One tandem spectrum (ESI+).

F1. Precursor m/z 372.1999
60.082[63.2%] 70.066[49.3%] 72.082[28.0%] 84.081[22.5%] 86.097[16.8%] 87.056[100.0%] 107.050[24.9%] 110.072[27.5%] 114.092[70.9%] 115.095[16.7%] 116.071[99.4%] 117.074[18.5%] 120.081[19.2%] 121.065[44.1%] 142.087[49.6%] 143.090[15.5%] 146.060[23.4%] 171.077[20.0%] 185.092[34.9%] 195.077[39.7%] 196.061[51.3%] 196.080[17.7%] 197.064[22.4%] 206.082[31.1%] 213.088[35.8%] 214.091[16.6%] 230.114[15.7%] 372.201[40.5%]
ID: By mass alone: 171.077 C7H11N2O3+, 120.081 C8H10N+, 116.071 C5H10NO2+, 87.056 C3H7N2O+, 86.097 C5H12N+, 84.081 C5H10N+, 72.082 C4H10N+, 70.066 C4H8N+, 60.082 C3H10N+. Retention 552 s.

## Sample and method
Source: Mus musculus
Acquired on: Q-Exactive
Study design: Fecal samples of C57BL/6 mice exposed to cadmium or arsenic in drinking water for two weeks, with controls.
This injection: strain: C57BL/6; medium: drinking water; material: feces; time: 2 weeks exposure; method: nanoLC Q-Exactive positive DDA
Data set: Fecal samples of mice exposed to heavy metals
